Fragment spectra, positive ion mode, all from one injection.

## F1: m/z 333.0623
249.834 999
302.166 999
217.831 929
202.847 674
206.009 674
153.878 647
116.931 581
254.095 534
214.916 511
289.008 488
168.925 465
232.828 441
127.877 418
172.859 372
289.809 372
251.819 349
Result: Best ion formula, uncertain: C12H14N4NaO4S+. Another ion of the same compound would help confirm this. Much of the strong signal is not assigned to this ion. Elutes at 14.3 min. Energy setting: 15.

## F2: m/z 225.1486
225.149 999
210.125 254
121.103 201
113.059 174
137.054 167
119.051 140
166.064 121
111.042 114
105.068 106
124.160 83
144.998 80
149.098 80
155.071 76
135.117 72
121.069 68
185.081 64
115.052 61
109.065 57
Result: Best ion formula, uncertain: C13H21O3+. A better scan would help confirm this. Elutes at 13.2 min. Energy setting: 15.

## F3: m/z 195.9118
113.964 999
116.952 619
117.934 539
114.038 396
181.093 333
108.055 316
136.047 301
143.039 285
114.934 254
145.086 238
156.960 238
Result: Likely inorganic or metal-containing ion. A better scan would help confirm this. Elutes at 13.8 min. Energy setting: 15.

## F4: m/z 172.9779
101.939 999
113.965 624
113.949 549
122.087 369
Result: Likely inorganic or metal-containing ion. A better scan would help confirm this. Elutes at 14.5 min. Energy setting: 15.

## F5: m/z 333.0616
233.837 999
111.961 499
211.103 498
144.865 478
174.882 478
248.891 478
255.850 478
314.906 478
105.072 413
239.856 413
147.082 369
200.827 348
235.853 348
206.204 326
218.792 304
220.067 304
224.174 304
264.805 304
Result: Best ion formula, uncertain: C12H14N4NaO4S+. Another ion of the same compound would help confirm this. Much of the strong signal is not assigned to this ion. Elutes at 14.1 min. Energy setting: 15.

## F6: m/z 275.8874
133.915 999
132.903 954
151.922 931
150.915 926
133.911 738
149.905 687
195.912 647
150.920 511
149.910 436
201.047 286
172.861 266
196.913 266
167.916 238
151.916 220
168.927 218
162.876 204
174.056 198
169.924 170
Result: Likely inorganic or metal-containing ion. A better scan would help confirm this. The spectrum may be mixed. Elutes at 14.1 min. Energy setting: 15.

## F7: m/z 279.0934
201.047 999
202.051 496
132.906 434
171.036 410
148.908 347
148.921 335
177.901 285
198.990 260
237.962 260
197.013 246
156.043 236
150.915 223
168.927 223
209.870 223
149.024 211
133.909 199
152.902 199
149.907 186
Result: Likely Triphenylphosphine oxide, O=P(c1ccccc1)(c1ccccc1)c1ccccc1 (C18H15OP, [M+H]+). Much of the strong signal is not assigned to this ion. Elutes at 14.8 min. Energy setting: 15.

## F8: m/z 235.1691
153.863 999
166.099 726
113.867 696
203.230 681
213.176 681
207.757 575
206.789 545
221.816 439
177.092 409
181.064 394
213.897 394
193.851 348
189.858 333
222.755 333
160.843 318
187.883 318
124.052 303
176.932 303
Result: Best ion formula, uncertain: C15H23O2+. Much of the strong signal is not assigned to this ion. The spectrum may be mixed. Elutes at 12.7 min. Energy setting: 15.

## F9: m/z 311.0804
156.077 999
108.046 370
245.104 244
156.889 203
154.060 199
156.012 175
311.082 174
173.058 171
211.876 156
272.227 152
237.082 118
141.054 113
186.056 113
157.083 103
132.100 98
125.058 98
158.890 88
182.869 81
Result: Likely Sulfadimethoxine, COc1cc(NS(=O)(=O)c2ccc(N)cc2)nc(OC)n1 (C12H14N4O4S, [M+H]+). Class: Benzene and substituted derivatives. Elutes at 13.5 min. Energy setting: 15.
Assigned peaks: 311.082 precursor; 245.104 C12H13N4O2+; 186.056 C11H8NO2+; 156.077 C6H10N3O2+ from *Nc1cc(OC)nc(OC)n1; 156.012 C6H6NO2S+ from *S(=O)(=O)c1ccc(N)cc1; 154.060 C6H8N3O2+ from *Nc1cc(OC)nc(OC)n1; 141.054 C7H9O3+; 108.046 C6H6NO+
Chance of each structure for C12H14N4O4S [M+H]+: Sulfadimethoxine, COc1cc(NS(=O)(=O)c2ccc(N)cc2)nc(OC)n1: 76%; sulphamoprine, COc1cc(OC)nc(NS(=O)(=O)c2ccc(N)cc2)n1: 12%; Sulfadoxine, COc1ncnc(NS(=O)(=O)c2ccc(N)cc2)c1OC: 8%; something else: 4%

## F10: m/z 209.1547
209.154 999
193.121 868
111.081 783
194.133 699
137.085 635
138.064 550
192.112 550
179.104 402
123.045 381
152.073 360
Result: Best ion formula, uncertain: C13H21O2+. A better scan would help confirm this. The spectrum may be mixed. Elutes at 13.0 min. Energy setting: 15.

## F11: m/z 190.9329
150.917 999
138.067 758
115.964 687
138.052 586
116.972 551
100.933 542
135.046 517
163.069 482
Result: Likely inorganic or metal-containing ion. A better scan would help confirm this. Elutes at 14.5 min. Energy setting: 15.

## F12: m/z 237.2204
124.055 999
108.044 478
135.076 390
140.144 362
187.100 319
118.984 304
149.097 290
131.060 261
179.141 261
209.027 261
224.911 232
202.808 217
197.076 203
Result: Not annotated. The spectrum may be mixed. Elutes at 12.7 min. Energy setting: 15.

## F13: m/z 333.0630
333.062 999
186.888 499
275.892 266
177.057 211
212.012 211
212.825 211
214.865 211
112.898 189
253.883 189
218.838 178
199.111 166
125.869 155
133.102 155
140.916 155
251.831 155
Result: Best ion formula, uncertain: C12H14N4NaO4S+. Another ion of the same compound would help confirm this. Much of the strong signal is not assigned to this ion. Elutes at 14.9 min. Energy setting: 15.

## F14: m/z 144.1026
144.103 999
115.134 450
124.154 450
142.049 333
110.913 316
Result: The ion is C7H14NO2+. A better scan would help confirm this. Much of the strong signal is not assigned to this ion. Elutes at 14.3 min. Energy setting: 15.

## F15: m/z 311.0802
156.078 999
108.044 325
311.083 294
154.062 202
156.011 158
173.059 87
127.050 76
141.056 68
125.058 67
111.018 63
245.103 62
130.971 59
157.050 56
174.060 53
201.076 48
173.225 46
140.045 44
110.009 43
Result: Tentatively Sulfadimethoxine, COc1cc(NS(=O)(=O)c2ccc(N)cc2)nc(OC)n1 (C12H14N4O4S, [M+H]+). Elutes at 12.9 min. Energy setting: 15.
Assigned peaks: 311.083 precursor; 245.103 C12H13N4O2+; 201.076 C10H9N4O+; 174.060 C7H12NO2S+; 156.011 C6H6NO2S+; 154.062 C6H8N3O2+; 141.056 C7H9O3+; 140.045 C5H6N3O2+; 127.050 C5H7N2O2+; 111.018 C4H3N2O2+; 108.044 C6H6NO+
Chance of each structure for C12H14N4O4S [M+H]+: Sulfadimethoxine, COc1cc(NS(=O)(=O)c2ccc(N)cc2)nc(OC)n1: 60%; Sulfadoxine, COc1ncnc(NS(=O)(=O)c2ccc(N)cc2)c1OC: 21%; sulphamoprine, COc1cc(OC)nc(NS(=O)(=O)c2ccc(N)cc2)n1: 15%; something else: 4%

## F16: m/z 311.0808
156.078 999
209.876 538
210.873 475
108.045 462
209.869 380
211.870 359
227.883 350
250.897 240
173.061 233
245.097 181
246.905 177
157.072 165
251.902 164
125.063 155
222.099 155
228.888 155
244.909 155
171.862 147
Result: Tentatively Sulfadimethoxine, COc1cc(NS(=O)(=O)c2ccc(N)cc2)nc(OC)n1 (C12H14N4O4S, [M+H]+). Much of the strong signal is not assigned to this ion. Elutes at 14.1 min. Energy setting: 15.

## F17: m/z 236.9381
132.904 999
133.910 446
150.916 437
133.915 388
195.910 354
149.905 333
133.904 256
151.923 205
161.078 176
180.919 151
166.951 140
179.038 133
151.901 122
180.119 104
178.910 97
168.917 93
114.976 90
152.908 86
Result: Likely inorganic or metal-containing ion. A better scan would help confirm this. Elutes at 13.9 min. Energy setting: 15.

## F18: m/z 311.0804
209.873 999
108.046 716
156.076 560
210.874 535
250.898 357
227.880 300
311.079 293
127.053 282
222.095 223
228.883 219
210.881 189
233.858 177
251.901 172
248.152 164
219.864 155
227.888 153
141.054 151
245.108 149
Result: Best ion formula, uncertain: C12H15N4O4S+. Much of the strong signal is not assigned to this ion. Elutes at 14.4 min. Energy setting: 15.

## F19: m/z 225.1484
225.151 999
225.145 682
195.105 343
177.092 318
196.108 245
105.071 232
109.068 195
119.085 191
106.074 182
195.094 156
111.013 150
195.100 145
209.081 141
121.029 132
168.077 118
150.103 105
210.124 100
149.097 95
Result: Best ion formula, uncertain: C13H21O3+. Elutes at 12.6 min. Energy setting: 15.

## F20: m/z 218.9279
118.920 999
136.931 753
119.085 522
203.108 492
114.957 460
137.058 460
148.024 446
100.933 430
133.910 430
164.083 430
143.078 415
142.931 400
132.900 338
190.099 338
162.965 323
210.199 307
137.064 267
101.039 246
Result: Not annotated. Elutes at 14.0 min. Energy setting: 15.

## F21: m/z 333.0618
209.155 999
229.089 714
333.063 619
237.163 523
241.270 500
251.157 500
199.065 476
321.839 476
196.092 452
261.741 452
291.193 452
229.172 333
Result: The ion is C12H14N4NaO4S+. Another ion of the same compound would help confirm this. Much of the strong signal is not assigned to this ion. Elutes at 12.9 min. Energy setting: 15.

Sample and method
Mass spectrometer: Waters SYNAPT G2-S
